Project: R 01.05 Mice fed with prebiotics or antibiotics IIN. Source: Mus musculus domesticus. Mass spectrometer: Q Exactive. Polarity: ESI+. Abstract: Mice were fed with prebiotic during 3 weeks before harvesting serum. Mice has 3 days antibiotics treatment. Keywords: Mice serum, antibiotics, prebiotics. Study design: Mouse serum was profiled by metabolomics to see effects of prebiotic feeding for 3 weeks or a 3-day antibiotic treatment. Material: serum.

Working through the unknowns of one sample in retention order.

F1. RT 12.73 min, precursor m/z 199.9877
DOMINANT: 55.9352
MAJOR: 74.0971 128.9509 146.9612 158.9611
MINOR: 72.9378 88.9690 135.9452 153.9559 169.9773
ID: Reads as inorganic or metal-containing ion.

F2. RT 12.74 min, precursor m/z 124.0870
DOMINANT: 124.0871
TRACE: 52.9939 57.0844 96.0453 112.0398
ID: Best ion formula, uncertain: C6H10N3+.

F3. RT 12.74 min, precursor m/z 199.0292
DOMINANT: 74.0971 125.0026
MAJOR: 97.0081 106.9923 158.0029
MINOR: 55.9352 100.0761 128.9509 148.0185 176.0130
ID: No annotation.

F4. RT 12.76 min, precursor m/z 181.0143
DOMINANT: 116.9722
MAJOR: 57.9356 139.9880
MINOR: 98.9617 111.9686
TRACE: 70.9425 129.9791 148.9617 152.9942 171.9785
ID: Reads as inorganic or metal-containing ion.

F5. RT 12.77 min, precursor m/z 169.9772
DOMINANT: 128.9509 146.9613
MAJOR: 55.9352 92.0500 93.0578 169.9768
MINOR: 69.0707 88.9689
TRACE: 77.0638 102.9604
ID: Reads as inorganic or metal-containing ion.

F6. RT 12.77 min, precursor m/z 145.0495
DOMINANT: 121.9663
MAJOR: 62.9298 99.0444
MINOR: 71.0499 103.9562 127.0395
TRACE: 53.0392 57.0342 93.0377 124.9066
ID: Ion formula C6H9O4+; adduct and structure open. Some main peaks are unassigned, so the spectrum may be mixed.

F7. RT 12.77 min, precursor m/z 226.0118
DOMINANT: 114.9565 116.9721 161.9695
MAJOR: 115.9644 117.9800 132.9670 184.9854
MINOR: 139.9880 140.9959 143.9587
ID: Reads as inorganic or metal-containing ion.

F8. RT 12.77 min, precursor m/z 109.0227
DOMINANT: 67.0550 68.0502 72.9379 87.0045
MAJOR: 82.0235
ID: Reads as inorganic or metal-containing ion. This scan alone may not settle the call.

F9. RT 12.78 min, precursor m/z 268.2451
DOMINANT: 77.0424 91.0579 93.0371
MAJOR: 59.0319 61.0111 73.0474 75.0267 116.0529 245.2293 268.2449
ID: No confident match or formula.

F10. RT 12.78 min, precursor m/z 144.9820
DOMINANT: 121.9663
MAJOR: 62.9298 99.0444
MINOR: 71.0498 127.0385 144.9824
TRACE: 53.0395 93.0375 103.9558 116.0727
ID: Reads as inorganic or metal-containing ion. This scan alone may not settle the call.

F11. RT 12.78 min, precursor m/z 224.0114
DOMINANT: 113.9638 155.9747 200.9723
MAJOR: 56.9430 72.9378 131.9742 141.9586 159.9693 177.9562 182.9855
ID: Reads as inorganic or metal-containing ion.

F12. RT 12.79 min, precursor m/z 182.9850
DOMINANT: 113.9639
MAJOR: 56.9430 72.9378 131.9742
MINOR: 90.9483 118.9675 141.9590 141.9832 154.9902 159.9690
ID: Reads as inorganic or metal-containing ion.

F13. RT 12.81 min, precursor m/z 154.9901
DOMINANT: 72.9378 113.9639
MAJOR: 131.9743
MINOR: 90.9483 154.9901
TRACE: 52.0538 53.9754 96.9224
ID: Reads as inorganic or metal-containing ion.

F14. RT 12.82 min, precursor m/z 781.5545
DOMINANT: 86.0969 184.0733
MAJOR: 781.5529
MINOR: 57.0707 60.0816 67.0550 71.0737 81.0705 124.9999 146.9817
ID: Fragments with one fitting formula: 86.0969 C5H12N+, 81.0705 C6H9+, 67.0550 C5H7+, 60.0816 C3H10N+, 57.0707 C4H9+.

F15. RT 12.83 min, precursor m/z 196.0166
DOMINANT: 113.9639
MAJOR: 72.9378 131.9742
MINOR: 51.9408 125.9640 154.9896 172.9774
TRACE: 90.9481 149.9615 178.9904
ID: Reads as inorganic or metal-containing ion.

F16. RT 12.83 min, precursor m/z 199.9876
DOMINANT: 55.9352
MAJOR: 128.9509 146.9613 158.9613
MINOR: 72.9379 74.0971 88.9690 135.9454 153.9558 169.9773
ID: Reads as inorganic or metal-containing ion.

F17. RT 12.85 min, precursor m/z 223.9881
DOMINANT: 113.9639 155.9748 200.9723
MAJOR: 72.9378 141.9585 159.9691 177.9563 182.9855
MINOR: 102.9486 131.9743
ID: Reads as inorganic or metal-containing ion.

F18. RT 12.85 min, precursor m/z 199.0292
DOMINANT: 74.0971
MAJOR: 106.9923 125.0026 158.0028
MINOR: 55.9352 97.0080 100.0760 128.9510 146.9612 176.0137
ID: Reads as inorganic or metal-containing ion. This scan alone may not settle the call.

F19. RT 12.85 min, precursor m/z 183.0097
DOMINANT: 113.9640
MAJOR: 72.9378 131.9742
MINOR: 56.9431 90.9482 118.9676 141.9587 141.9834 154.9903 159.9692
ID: Reads as inorganic or metal-containing ion.

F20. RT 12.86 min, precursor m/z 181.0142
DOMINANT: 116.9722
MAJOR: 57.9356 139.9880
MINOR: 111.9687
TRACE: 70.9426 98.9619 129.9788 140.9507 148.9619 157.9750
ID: Reads as inorganic or metal-containing ion.

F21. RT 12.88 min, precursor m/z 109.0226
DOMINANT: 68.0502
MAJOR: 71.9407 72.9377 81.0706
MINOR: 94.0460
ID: Reads as inorganic or metal-containing ion. This scan alone may not settle the call.

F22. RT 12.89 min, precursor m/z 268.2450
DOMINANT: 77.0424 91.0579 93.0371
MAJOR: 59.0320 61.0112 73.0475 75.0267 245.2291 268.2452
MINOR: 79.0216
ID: Not annotated.

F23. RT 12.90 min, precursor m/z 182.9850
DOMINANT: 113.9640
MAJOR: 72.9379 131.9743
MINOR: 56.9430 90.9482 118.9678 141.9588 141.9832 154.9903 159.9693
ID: Reads as inorganic or metal-containing ion.

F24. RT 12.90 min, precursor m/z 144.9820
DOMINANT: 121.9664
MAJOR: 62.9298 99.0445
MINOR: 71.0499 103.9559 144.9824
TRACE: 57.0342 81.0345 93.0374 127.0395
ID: Reads as inorganic or metal-containing ion. This scan alone may not settle the call.

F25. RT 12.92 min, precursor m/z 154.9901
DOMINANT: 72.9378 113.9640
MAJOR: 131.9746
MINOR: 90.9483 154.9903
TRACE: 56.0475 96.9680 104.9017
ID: Reads as inorganic or metal-containing ion.

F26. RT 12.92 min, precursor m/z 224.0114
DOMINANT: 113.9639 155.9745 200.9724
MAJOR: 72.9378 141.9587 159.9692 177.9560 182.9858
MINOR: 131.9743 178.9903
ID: Reads as inorganic or metal-containing ion.

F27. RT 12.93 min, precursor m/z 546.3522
DOMINANT: 104.1074 [C5H14NO+] 546.3527 [C26H54NNaO7P+ precursor]
MAJOR: 86.0970 [C5H12N+]
MINOR: 57.0708 [C4H9+] 60.0816 [C3H10N+] 146.9816 [C2H5NaO4P+] 487.2781
TRACE: 71.0737 71.0862 [C5H11+] 341.3054 [C21H41O3+]
ID: Likely formula C26H54NO7P ([M+Na]+, ion C26H54NNaO7P+). Class: Glycerophospholipids.

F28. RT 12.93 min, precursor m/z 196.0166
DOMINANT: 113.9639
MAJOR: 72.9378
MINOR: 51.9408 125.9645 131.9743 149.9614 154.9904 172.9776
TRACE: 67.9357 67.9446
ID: Reads as inorganic or metal-containing ion.

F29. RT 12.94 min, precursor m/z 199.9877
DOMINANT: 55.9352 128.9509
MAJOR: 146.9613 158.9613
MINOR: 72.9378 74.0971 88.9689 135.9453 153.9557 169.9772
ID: Reads as inorganic or metal-containing ion.

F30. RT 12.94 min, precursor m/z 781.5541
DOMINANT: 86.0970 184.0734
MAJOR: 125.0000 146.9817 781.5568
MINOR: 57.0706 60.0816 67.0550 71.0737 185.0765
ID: Fragments with one fitting formula: 86.0970 C5H12N+, 67.0550 C5H7+, 60.0816 C3H10N+, 57.0706 C4H9+.

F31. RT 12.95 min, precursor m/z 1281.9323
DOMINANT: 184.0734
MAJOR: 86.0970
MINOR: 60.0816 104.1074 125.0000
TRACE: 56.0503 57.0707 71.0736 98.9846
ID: Fragments with one fitting formula: 104.1074 C5H14NO+, 86.0970 C5H12N+, 60.0816 C3H10N+. Possible markers: 104.1074 (choline).

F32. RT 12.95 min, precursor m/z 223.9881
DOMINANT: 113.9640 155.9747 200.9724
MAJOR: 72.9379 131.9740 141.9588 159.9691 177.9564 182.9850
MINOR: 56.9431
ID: Reads as inorganic or metal-containing ion.

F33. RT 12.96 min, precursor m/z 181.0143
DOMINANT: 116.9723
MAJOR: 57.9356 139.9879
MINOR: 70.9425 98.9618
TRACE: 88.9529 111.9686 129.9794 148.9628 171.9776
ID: Reads as inorganic or metal-containing ion.

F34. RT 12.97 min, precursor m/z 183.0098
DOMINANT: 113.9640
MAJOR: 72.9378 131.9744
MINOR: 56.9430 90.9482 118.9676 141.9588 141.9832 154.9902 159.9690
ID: Reads as inorganic or metal-containing ion.
